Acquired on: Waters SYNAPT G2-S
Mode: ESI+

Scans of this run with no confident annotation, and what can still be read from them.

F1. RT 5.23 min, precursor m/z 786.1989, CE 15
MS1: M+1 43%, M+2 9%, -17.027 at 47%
121.028:5%;
149.023:41%;
150.027:3%;
184.072:6%;
193.049:100%;
194.053:10%;
195.056:1%;
207.066:1%;
237.076:2%;
341.064:6%;
342.067:1%;
385.091:6% [C20H17O8+];
386.092:2%;
769.172:75%;
770.175:35%;
771.176:8%;
772.193:1%
Annotation?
Best ion formula, uncertain: C40H36NO16+.

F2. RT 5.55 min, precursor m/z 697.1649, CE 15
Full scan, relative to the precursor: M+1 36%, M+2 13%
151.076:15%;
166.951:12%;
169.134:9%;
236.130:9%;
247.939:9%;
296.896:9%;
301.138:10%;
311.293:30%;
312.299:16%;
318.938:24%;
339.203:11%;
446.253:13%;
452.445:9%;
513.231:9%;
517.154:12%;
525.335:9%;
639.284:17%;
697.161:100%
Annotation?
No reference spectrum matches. Formula: undetermined. By mass alone: 169.134 C9H17N2O+, 151.076 C9H11O2+.

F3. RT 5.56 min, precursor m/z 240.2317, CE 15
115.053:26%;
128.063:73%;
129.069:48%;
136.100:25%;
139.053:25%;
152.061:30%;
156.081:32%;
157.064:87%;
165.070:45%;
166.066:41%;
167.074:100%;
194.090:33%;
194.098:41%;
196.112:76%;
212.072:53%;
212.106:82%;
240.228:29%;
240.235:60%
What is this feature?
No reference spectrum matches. Formula: undetermined. The spectrum may be mixed.

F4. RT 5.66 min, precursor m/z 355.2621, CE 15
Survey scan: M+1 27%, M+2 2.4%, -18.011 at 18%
105.070:58% [C8H9+];
117.070:32% [C9H9+];
119.085:34% [C9H11+];
129.070:28% [C10H9+];
131.087:60% [C10H11+];
133.104:25%;
143.086:49% [C11H11+];
145.101:57% [C11H13+];
157.101:36% [C12H13+];
159.116:58%;
171.116:39% [C13H15+];
183.117:27% [C14H15+];
185.133:23% [C14H17+];
199.148:50% [C15H19+];
227.179:24% [C17H23+];
239.179:64% [C18H23+];
254.202:30%;
355.262:100% [precursor]
Annotation?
Best ion formula, uncertain: C24H35O2+.

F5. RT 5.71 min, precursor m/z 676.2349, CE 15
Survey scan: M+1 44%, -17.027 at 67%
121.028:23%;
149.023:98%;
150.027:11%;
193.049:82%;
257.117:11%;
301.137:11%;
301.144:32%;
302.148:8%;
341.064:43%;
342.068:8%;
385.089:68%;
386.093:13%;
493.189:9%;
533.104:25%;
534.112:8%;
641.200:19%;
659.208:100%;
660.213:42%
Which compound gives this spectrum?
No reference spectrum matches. Formula: undetermined. Losses from the precursor: H2O + NH3 to 641.200.

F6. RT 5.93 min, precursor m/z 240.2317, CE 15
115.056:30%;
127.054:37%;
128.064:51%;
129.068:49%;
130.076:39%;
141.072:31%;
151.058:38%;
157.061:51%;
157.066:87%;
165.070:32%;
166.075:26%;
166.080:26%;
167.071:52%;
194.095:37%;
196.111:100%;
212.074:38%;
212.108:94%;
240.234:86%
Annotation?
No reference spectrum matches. Formula: undetermined. The spectrum may be mixed.

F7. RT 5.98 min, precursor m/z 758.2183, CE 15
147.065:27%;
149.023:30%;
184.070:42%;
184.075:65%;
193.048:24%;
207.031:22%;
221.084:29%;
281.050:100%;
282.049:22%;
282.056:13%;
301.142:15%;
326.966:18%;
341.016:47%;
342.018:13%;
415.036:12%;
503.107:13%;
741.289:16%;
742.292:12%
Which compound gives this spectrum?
Likely siloxane background ion. A better scan would help confirm this. The spectrum may be mixed.

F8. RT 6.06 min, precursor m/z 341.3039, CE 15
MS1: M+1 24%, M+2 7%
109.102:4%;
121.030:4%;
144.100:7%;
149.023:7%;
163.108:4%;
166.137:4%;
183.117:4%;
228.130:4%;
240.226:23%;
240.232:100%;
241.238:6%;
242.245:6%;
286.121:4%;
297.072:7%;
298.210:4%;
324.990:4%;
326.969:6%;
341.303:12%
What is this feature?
Best ion formula, uncertain: C21H41O3+. May be an in-source fragment. Some main peaks are unassigned, so the spectrum may be mixed.

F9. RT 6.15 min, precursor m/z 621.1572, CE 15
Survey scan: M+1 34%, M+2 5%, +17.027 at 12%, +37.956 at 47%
121.028:20%;
149.023:100%;
193.049:56%;
194.055:6%;
219.066:5% [C12H11O4+];
237.074:13%;
237.081:7%;
325.071:7% [C18H13O6+];
339.282:5%;
341.057:4%;
341.070:7%;
385.090:16% [C20H17O8+];
386.101:5%;
429.117:7% [C22H21O9+];
525.376:5%;
577.129:48%;
578.139:9%;
621.158:71% [precursor]
Which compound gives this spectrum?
[M+H]+ of C32H28O13; best candidate, uncertain: O=C1OCCOCCOC(=O)c2ccc(cc2)C(=O)OCCOC(=O)c2ccc(cc2)C(=O)OCCOC(=O)c2ccc1cc2.
Structure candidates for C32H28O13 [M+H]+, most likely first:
- O=C1OCCOCCOC(=O)c2ccc(cc2)C(=O)OCCOC(=O)c2ccc(cc2)C(=O)OCCOC(=O)c2ccc1cc2 (0.55)
- other (0.45)

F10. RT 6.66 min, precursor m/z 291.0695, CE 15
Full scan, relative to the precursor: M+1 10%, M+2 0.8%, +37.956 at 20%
115.005:2%;
121.057:2%;
159.028:100% [C5H4N4NaO+];
160.032:4%;
174.079:2%;
177.027:2%;
182.959:2%;
189.136:2%;
213.026:2%;
224.106:2%;
233.965:2%;
236.813:2%;
243.115:3%;
251.158:2%;
275.749:3%;
276.145:2%;
285.135:2%;
289.074:2%
Identity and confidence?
Likely Inosine, O=c1nc[nH]c2c1ncn2C1OC(CO)C(O)C1O (C10H12N4O5, [M+Na]+). A better scan would help confirm this.
Structure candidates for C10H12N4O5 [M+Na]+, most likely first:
- Inosine, O=c1nc[nH]c2c1ncn2C1OC(CO)C(O)C1O (0.87)
- other (0.13)

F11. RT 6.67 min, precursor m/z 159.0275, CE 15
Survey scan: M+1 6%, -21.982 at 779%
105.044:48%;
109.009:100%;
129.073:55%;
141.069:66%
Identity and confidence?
Best ion formula, uncertain: C5H4N4NaO+. Another ion of the same compound would help confirm this. Some main peaks are unassigned, so the spectrum may be mixed.

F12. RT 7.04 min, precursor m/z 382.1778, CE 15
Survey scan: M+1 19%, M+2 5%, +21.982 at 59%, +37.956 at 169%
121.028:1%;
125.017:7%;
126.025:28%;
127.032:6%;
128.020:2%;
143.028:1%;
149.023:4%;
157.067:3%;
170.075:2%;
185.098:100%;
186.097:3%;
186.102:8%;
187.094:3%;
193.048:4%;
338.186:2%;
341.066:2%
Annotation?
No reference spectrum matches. Candidate ion formulas, none certain: C18H28N3O4S+ 0.72. The first would be C18H27N3O4S as [M+H]+. Under C18H28N3O4S+: main product ions: 127.032 C5H7N2S+, 125.017 C5H5N2S+.

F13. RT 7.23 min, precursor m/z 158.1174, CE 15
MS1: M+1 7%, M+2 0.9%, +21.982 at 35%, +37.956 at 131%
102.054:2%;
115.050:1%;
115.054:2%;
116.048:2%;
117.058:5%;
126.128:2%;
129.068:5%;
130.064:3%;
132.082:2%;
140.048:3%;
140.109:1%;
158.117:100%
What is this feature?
Best ion formula, uncertain: C8H16NO2+. A better scan would help confirm this.

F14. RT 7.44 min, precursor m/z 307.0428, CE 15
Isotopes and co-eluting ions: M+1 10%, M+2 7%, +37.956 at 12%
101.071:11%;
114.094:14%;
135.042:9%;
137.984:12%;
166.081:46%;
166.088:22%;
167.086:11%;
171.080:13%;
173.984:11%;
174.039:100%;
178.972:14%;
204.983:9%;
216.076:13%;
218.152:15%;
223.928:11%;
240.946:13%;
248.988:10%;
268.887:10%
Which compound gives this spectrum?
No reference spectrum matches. Formula: undetermined. By mass alone: 101.071 C4H9N2O+.

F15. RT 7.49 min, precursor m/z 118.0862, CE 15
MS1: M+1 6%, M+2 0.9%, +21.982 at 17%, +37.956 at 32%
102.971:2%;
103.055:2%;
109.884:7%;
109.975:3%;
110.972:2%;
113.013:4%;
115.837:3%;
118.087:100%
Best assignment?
Best ion formula, uncertain: C5H12NO2+. A better scan would help confirm this.
